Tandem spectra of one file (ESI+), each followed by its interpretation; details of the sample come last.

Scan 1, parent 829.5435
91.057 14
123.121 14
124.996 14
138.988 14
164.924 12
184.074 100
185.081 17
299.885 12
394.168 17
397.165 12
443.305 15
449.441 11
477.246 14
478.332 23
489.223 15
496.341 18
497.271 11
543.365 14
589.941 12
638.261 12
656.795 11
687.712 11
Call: Best ion formula, uncertain: C44H79NO11P+. What was isolated is the M+1 isotope of that ion. (p = 0.71). It comes off at 8.8 min.

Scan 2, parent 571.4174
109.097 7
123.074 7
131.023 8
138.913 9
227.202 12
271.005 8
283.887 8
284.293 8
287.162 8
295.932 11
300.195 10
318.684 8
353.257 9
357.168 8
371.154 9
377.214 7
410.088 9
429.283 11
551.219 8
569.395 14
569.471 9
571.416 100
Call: Best ion formula, uncertain: C30H60NaO8+. It comes off at 9.7 min.

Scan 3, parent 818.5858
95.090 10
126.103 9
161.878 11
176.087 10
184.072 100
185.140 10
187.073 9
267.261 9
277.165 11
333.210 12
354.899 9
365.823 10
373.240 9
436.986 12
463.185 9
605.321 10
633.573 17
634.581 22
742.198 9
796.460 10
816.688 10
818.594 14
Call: A weak lead: PC 36:2;O2, C44H84NO10P, [M+H]+. This scan alone may not settle the call. (p = 0.58). It comes off at 8.1 min.
Peaks:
- 818.594: precursor
- 333.210: C23H27NO+•
- 277.165: C13H25O6+
- 187.073: C5H16O5P+
- 184.072: C5H15NO4P+

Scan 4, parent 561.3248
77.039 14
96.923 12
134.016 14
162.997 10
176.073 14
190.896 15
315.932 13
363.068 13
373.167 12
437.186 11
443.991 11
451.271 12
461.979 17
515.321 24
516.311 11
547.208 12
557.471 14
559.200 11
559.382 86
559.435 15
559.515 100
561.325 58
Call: Mass differences fit CH2O2 to 515.321. It comes off at 11.7 min.

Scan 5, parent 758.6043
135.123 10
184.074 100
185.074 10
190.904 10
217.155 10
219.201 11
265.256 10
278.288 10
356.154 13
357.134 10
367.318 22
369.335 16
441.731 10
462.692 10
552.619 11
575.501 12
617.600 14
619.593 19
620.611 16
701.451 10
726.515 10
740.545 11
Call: Best ion formula, uncertain: C43H85NO7P+. It comes off at 9.4 min.
Peaks:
- 617.600: C38H82O3P+
- 575.501: C37H67O4+
- 369.335: C23H45O3+
- 184.074: C5H15NO4P+

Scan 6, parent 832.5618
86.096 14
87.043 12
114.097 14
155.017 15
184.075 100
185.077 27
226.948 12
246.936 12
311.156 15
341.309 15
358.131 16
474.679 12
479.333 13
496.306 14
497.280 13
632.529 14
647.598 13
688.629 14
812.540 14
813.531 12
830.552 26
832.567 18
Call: Unknown. It comes off at 8.8 min.

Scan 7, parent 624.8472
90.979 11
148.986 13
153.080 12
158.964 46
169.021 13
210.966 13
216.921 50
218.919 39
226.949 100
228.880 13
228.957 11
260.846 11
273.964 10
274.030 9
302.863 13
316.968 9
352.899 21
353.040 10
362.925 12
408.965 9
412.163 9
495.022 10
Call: Reads as inorganic or metal-containing ion. (p = 0.65). It comes off at 13.2 min.

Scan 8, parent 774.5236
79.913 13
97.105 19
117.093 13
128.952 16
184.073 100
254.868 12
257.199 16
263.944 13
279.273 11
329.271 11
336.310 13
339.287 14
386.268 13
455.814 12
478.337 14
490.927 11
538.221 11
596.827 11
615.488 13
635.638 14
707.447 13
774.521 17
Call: Best ion formula, uncertain: C41H77NO10P+. This scan alone may not settle the call. It comes off at 8.9 min.

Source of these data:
Species: Mus musculus
Mass spectrometer: maXis
This injection: sex: female; genotype: specific pathogen free; health: healthy; method: extraction ethanol-water (9:1); C18 positive ESI; extract: ethanol-water (9:1)
Project: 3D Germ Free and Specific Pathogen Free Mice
